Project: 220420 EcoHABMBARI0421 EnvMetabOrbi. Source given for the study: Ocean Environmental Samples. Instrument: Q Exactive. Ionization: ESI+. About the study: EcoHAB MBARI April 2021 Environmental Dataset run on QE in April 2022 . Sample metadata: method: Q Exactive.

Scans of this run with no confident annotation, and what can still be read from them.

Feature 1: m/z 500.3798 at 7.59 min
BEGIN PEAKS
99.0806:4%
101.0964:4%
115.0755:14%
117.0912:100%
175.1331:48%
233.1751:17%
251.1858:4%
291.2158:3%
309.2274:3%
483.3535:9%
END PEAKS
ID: Likely PPG (8), CC(O)COC(C)COC(C)COC(C)COC(C)COC(C)COC(C)COC(C)CO (C24H50O9, [M+NH4]+). Class: Organooxygen compounds.
Possible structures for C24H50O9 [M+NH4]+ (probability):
PPG (8), CC(O)COC(C)COC(C)COC(C)COC(C)COC(C)COC(C)COC(C)CO: 0.77
OCCCOCCCOCCCOCCCOCCCOCCCOCCCOCCCO: 0.05
CC(O)COC(C)COC(C)COC(C)COCC(C)OCC(C)OCC(C)OCC(C)O: 0.04
other: 0.14
Fragment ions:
99.0806 C6H11O+
115.0755 C6H11O2+
117.0912 C6H13O2+
175.1331 C9H19O3+
233.1751 C12H25O4+
483.3535 C24H51O9+

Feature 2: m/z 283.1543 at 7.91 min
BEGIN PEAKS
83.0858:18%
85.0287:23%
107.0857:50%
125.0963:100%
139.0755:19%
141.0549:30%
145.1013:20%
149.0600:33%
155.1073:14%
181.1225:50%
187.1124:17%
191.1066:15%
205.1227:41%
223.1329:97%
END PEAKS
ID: Ion C15H23O5+, likely [M+H]+ of C15H22O5; structure open.
Fragment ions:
83.0858 C6H11+
85.0287 C4H5O2+
107.0857 C8H11+
125.0963 C8H13O+
139.0755 C8H11O2+
141.0549 C7H9O3+
145.1013 C11H13+
149.0600 C9H9O2+
155.1073 C9H15O2+
181.1225 C11H17O2+
187.1124 C13H15O+
191.1066 C12H15O2+
205.1227 C13H17O2+
223.1329 C13H19O3+

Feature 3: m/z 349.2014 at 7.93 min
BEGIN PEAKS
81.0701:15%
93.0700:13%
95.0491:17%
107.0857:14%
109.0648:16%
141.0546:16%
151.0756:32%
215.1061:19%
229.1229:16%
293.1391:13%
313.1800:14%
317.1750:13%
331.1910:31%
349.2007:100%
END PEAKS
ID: Ion C20H29O5+, likely [M+H]+ of C20H28O5; structure open.
Fragment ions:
81.0701 C6H9+
93.0700 C7H9+
95.0491 C6H7O+
107.0857 C8H11+
109.0648 C7H9O+
141.0546 C7H9O3+
151.0756 C9H11O2+
215.1061 C14H15O2+
229.1229 C15H17O2+
293.1391 C16H21O5+
313.1800 C20H25O3+
317.1750 C19H25O4+
331.1910 C20H27O4+
349.2007 precursor

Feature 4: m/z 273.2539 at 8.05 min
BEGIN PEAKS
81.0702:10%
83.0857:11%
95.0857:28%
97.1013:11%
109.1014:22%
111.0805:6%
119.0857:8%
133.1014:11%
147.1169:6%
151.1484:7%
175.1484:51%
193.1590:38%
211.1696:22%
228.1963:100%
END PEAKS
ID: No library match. Tentative formulas, best first: C15H33N2O2+ 0.15. Mass differences fit C2H7N to 228.1963. Fragments with one fitting formula: 151.1484 C11H19+, 109.1014 C8H13+, 97.1013 C7H13+, 95.0857 C7H11+, 83.0857 C6H11+, 81.0702 C6H9+.

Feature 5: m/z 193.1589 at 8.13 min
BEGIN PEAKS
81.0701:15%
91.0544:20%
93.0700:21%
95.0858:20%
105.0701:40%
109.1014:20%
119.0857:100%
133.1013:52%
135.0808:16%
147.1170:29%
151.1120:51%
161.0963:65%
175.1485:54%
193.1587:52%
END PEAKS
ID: Ion C13H21O+, likely [M+H]+ of C13H20O; structure open.
Possible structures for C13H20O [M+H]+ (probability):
Ionone, CC(=O)C=CC1C(C)=CCCC1(C)C: 0.16
4-[(1E)-buta-1,3-dienyl]-3,5,5-trimethylcyclohex-3-en-1-ol, C=CC=CC1=C(C)CC(O)CC1(C)C: 0.06
Edulan II, CC1CC=C2C(C)(C)CC=CC2(C)O1: 0.04
other: 0.74
Fragment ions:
81.0701 C6H9+
91.0544 C7H7+
93.0700 C7H9+
95.0858 C7H11+
105.0701 C8H9+
109.1014 C8H13+
119.0857 C9H11+
133.1013 C10H13+
135.0808 C9H11O+
147.1170 C11H15+
151.1120 C10H15O+
175.1485 C13H19+
193.1587 precursor

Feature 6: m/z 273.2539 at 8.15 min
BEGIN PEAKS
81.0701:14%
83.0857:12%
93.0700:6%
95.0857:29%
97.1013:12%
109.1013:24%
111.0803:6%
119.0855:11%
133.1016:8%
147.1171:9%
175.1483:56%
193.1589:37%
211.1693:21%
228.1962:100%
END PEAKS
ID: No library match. Tentative formulas, best first: C15H33N2O2+ 0.11. Mass differences fit C2H7N to 228.1962. Fragments with one fitting formula: 109.1013 C8H13+, 97.1013 C7H13+, 95.0857 C7H11+, 83.0857 C6H11+, 81.0701 C6H9+.

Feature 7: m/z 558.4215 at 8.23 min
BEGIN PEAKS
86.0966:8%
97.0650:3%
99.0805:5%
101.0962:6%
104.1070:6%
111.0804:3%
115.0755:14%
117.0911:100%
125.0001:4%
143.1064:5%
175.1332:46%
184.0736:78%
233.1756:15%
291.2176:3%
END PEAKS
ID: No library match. No confident formula. Fragments with one fitting formula: 117.0911 C6H13O2+, 115.0755 C6H11O2+, 104.1070 C5H14NO+, 101.0962 C6H13O+, 86.0966 C5H12N+.

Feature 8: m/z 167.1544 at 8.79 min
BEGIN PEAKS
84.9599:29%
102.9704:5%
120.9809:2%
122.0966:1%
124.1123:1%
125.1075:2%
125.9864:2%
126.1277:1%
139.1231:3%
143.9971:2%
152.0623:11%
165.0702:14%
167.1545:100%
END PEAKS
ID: Ion formula probably C10H19N2+. This spectrum alone may not be enough to confirm it.
